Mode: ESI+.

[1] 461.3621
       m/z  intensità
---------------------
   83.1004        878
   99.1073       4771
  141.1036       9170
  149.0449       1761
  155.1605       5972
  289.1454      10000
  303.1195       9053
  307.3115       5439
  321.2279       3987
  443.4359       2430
Ion formula C29H49O4+; adduct and structure open. This scan alone may not settle the call. Much of the strong signal is not assigned to this ion. Observed at 54.4 min.

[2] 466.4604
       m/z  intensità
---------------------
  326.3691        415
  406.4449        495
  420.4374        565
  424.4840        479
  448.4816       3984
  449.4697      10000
Ion formula probably C30H60NO2+. This scan alone may not settle the call. Much of the strong signal is not assigned to this ion. Observed at 54.5 min.

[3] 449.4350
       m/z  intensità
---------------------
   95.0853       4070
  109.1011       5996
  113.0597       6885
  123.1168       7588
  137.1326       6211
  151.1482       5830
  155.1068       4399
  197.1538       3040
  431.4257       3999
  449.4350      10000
Ion formula probably C30H57O2+. This scan alone may not settle the call. Estimated probability 0.73. Observed at 54.6 min.
Peaks: m/z 95.0853 C7H11+; m/z 109.1011 C8H13+; m/z 113.0597 C6H9O2+; m/z 123.1168 C9H15+; m/z 137.1326 C10H17+; m/z 151.1482 C11H19+; m/z 155.1068 C9H15O2+; m/z 197.1538 C12H21O2+; m/z 431.4257 C30H55O+ (loss of H2O); m/z 449.4350 C30H57O2+ precursor

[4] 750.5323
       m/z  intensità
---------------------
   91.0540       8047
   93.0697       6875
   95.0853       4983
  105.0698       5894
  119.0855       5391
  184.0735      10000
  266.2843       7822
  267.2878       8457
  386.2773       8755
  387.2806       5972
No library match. Formula: undetermined. Fragments with one fitting formula: 119.0855 C9H11+, 105.0698 C8H9+, 95.0853 C7H11+, 93.0697 C7H9+, 91.0540 C7H7+. Observed at 54.6 min.

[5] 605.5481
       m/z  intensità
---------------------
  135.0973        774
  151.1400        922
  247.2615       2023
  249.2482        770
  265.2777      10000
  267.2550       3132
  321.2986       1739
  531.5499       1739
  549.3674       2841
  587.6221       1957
Ion formula probably C39H73O4+. This scan alone may not settle the call. Much of the strong signal is not assigned to this ion. Observed at 54.7 min.

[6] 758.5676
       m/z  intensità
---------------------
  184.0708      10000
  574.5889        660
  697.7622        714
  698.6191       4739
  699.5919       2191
Ion formula C42H81NO8P+; adduct and structure open. Observed at 54.9 min.

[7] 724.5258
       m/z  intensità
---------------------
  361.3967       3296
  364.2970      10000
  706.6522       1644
Probably PE 36:3, C41H76NO8P, as [M+H-H2O]+. Estimated probability 0.70. Observed at 55.1 min.
Peaks: m/z 364.2970 C19H43NO3P+

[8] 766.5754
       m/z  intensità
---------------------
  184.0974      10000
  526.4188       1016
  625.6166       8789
Ion formula probably C44H81NO7P+. Likely class: Glycerophospholipids. This scan alone may not settle the call. Estimated probability 0.85. Observed at 55.1 min.
Peaks: m/z 184.0974 C9H14NO3+; m/z 625.6166 C43H79NO+•

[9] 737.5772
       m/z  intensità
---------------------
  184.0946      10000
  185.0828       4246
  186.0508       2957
Ion formula probably C39H82N2O8P+. This scan alone may not settle the call. Observed at 55.2 min.

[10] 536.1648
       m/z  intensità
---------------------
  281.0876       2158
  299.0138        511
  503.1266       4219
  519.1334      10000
Likely siloxane background ion. This scan alone may not settle the call. Estimated probability 0.93. Observed at 55.3 min.

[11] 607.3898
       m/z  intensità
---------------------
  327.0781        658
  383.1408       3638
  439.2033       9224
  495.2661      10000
C38H56O4P+; most likely C38H55O4P as [M+H]+. No structure assigned. Likely class: Organic phosphoric acids and derivatives. Estimated probability 0.87. Observed at 55.3 min.
Peaks: m/z 327.0781 C18H16O4P+; m/z 383.1408 C22H24O4P+; m/z 439.2033 C26H32O4P+ (loss of C12H24); m/z 495.2661 C30H40O4P+ (loss of C8H16)
Chance of each structure for C38H55O4P [M+H]+: CC(C)(C)c1ccc(OP(=O)(Oc2ccc(C(C)(C)C)cc2C(C)(C)C)Oc2ccc(C(C)(C)C)cc2C(C)(C)C)cc1 (in silico): 0.16; (2-tert-butylphenyl) bis(2,4-ditert-butylphenyl) phosphate, CC(C)(C)c1ccc(OP(=O)(Oc2ccccc2C(C)(C)C)Oc2ccc(C(C)(C)C)cc2C(C)(C)C)c(C(C)(C)C)c1: 0.04; none of these: 0.80

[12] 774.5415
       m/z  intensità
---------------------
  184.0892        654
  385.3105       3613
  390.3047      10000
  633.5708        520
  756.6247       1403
Ion formula C45H77NO7P+; adduct and structure open. Likely class: Glycerophospholipids. This scan alone may not settle the call. Estimated probability 0.97. Observed at 55.4 min.
Peaks: m/z 385.3105 C26H41O2+

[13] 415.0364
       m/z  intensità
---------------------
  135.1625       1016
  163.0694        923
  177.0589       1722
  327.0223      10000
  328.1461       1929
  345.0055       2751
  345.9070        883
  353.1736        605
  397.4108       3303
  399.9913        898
Likely inorganic or metal-containing ion. This scan alone may not settle the call. Estimated probability 0.78. Observed at 55.5 min.

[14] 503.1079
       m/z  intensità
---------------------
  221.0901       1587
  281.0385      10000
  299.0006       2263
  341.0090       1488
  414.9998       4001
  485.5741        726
Likely siloxane background ion. This scan alone may not settle the call. Estimated probability 0.93. Observed at 55.5 min.

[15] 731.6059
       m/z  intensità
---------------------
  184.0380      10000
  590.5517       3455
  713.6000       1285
Ion formula probably C41H84N2O6P+. This scan alone may not settle the call. Observed at 55.6 min.

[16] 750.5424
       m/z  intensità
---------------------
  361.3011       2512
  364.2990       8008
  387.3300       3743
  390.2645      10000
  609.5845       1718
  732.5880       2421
Ion formula probably C43H77NO7P+. Likely class: Glycerophospholipids. Estimated probability 0.82. Observed at 55.6 min.
Peaks: m/z 364.2990 C26H38N+; m/z 390.2645 C23H36NO4+; m/z 609.5845 C42H75NO+•

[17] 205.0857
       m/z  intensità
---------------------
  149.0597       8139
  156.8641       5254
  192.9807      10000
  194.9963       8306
Ion formula probably C12H13O3+. Observed at 55.7 min.

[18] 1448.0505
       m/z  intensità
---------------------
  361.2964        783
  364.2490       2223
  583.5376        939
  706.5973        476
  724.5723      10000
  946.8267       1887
Ion formula C82H149N2O14P2+; adduct and structure open. Another ion of the same compound would help confirm this. Much of the strong signal is not assigned to this ion. Observed at 55.8 min.

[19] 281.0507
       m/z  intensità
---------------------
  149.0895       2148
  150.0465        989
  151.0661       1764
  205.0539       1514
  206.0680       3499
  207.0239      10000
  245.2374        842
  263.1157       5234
Ion formula probably C13H14ClN2OS+. This scan alone may not settle the call. Much of the strong signal is not assigned to this ion. Observed at 55.8 min.

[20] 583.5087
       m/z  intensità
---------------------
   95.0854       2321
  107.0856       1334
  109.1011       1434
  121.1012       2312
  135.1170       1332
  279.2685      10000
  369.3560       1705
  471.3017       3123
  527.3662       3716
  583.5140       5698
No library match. Formula: undetermined. Fragments with one fitting formula: 135.1170 C10H15+, 121.1012 C9H13+, 109.1011 C8H13+, 107.0856 C8H11+, 95.0854 C7H11+. Observed at 55.9 min.

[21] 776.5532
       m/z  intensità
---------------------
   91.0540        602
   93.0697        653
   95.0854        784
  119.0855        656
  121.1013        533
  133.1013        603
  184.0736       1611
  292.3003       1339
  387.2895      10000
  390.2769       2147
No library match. Formula: undetermined. Fragments with one fitting formula: 133.1013 C10H13+, 121.1013 C9H13+, 119.0855 C9H11+, 95.0854 C7H11+, 93.0697 C7H9+, 91.0540 C7H7+. Observed at 56.0 min.

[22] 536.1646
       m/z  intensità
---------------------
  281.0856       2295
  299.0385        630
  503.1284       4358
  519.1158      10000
Likely siloxane background ion. This scan alone may not settle the call. Estimated probability 0.93. Observed at 56.3 min.

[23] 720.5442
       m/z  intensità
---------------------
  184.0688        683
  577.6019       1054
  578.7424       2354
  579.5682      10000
Ion formula probably C39H77NO8P+. What was isolated is the M+2 isotope of that ion. Observed at 56.4 min.

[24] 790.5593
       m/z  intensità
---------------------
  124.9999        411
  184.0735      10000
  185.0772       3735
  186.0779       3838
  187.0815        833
C42H81NO10P+; most likely C42H80NO10P as [M+H]+. No structure assigned. Likely class: Glycerophospholipids. This scan alone may not settle the call. Estimated probability 0.85. Observed at 56.4 min.
Peaks: m/z 124.9999 C2H6O4P+; m/z 184.0735 C5H15NO4P+

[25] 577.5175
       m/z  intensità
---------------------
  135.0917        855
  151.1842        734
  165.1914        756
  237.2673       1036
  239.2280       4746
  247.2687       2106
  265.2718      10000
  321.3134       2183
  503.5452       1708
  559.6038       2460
Ion formula C37H69O4+; adduct and structure open. This scan alone may not settle the call. Much of the strong signal is not assigned to this ion. Observed at 56.6 min.

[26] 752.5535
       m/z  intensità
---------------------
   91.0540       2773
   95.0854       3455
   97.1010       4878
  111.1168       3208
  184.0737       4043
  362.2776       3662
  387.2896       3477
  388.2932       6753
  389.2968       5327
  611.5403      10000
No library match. Formula: undetermined. Fragments with one fitting formula: 111.1168 C8H15+, 97.1010 C7H13+, 95.0854 C7H11+, 91.0540 C7H7+. Observed at 56.7 min.

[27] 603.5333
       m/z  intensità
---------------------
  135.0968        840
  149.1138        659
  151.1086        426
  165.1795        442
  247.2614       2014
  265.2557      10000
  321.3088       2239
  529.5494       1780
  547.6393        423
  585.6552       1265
Ion formula C39H71O4+; adduct and structure open. This scan alone may not settle the call. Much of the strong signal is not assigned to this ion. Observed at 56.9 min.

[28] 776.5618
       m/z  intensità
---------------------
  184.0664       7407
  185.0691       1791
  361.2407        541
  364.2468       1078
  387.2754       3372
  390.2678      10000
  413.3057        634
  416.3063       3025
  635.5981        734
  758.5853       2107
Ion formula probably C45H79NO7P+. This scan alone may not settle the call. Observed at 57.0 min.

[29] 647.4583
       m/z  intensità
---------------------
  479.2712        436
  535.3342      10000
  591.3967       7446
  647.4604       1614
[M+H]+ of C42H63O3P, probably Irgafos 168, CC(C)(C)c1ccc(OP(Oc2ccc(C(C)(C)C)cc2C(C)(C)C)Oc2ccc(C(C)(C)C)cc2C(C)(C)C)c(C(C)(C)C)c1. Likely class: Benzene and substituted derivatives. Estimated probability 0.83. Observed at 57.0 min.
Peaks: m/z 479.2712 C30H40O3P+ (loss of C12H24); m/z 535.3342 C34H48O3P+ (loss of C8H16); m/z 591.3967 C38H56O3P+ (loss of C4H8); m/z 647.4604 C42H64O3P+ precursor
Chance of each structure for C42H63O3P [M+H]+: Irgafos 168, CC(C)(C)c1ccc(OP(Oc2ccc(C(C)(C)C)cc2C(C)(C)C)Oc2ccc(C(C)(C)C)cc2C(C)(C)C)c(C(C)(C)C)c1: 0.83; none of these: 0.17

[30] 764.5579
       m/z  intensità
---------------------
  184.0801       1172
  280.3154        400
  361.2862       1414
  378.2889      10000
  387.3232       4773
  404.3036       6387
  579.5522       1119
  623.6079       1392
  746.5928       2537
A weak lead: PC 36:4, C44H80NO8P, [M+H-H2O]+. Estimated probability 0.51. Observed at 57.3 min.
Peaks: m/z 361.2862 C20H42O3P+; m/z 579.5522 C41H71O+ (loss of C3H8NO6P)

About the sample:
Species: Homo sapiens
Acquired on: LTQ Orbitrap Velos
This injection: extract: MPLEx chloroform phase (lipids); treatment: mock infection; time: 24 h; method: lipidomics, positive mode, HSS T3 column, LTQ Orbitrap Velos; material: primary human microvascular endothelial cells
Data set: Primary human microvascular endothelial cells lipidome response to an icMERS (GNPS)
